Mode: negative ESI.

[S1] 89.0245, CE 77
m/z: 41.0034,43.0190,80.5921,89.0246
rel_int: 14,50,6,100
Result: Composition C3H5O3-; not identified further. Estimated probability 1.00. RT 486 s.
Annotated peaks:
  89.0246 C3H5O3- (precursor)
  43.0190 C2H3O- loss of CH2O2
  41.0034 C2HO- loss of CH4O2

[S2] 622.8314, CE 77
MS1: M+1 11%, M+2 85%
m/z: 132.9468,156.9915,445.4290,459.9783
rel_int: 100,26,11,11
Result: Reads as inorganic or metal-containing ion. Estimated probability 0.65. RT 485 s.

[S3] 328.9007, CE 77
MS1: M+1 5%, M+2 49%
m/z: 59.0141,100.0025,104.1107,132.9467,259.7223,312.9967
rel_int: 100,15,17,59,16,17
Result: Reads as salt cluster ion (C4H9O8ClPK2-). Estimated probability 0.85. RT 487 s.

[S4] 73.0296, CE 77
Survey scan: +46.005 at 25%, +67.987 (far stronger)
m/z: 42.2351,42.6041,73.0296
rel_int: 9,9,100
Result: Composition C3H5O2-; not identified further. This scan alone may not settle the call. RT 487 s.

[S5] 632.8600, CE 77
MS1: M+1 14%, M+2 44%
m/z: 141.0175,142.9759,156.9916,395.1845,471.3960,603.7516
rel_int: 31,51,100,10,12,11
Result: Reads as salt cluster ion (C10H17O14SCl2Na4K2-). Estimated probability 0.80. RT 486 s.

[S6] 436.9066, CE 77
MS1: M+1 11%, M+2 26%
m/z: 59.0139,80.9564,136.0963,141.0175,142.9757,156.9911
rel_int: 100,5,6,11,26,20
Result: Reads as salt cluster ion (C5H7O14PNa5-). Estimated probability 0.85. RT 488 s.

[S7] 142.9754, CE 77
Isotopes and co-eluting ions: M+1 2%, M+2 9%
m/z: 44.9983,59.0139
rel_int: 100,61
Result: Reads as salt cluster ion (C3H4O4K-). Estimated probability 0.97. RT 486 s.

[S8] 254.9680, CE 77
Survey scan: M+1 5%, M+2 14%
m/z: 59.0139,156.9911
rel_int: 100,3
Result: Reads as salt cluster ion (C6H9O6K2-). Estimated probability 0.97. RT 487 s.

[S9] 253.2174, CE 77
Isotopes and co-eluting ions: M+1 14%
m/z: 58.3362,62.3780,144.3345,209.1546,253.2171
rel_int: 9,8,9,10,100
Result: Composition C16H29O2-; not identified further. This scan alone may not settle the call. RT 486 s.

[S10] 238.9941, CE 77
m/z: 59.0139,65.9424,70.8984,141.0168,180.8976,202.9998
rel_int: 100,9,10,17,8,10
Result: Reads as salt cluster ion (C4H9O8PNa-). This scan alone may not settle the call. Estimated probability 0.95. RT 485 s.

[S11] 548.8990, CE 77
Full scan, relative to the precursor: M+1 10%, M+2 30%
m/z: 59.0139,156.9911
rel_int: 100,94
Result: Reads as salt cluster ion (C6H8O14F6P2Na3-). Estimated probability 0.84. RT 487 s.

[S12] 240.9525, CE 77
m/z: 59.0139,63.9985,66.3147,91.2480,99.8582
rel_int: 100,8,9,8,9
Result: Reads as salt cluster ion (C5H7O6K2-). This scan alone may not settle the call. Estimated probability 0.95. RT 486 s.

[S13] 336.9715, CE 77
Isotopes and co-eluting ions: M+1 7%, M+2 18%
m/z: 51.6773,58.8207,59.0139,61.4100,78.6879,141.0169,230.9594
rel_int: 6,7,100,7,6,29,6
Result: Reads as salt cluster ion (C8H12O8NaK2-). This scan alone may not settle the call. Estimated probability 0.77. RT 487 s.

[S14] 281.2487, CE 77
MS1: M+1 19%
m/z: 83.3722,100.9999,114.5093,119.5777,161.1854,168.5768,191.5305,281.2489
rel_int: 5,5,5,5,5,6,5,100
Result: Composition C18H33O2-; not identified further. This scan alone may not settle the call. RT 486 s.

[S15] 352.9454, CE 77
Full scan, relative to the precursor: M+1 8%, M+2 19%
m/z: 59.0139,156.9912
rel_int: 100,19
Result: Reads as salt cluster ion (C6H12O10PK2-). Estimated probability 0.96. RT 487 s.

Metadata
Organism or sample type: Escherichia coli
MS platform: Thermo Orbitrap Exploris 240
Treatment: untreated growth control
Material: bacterial cell pellet
Time: 0 h
Strain: clinical isolate
Dataset: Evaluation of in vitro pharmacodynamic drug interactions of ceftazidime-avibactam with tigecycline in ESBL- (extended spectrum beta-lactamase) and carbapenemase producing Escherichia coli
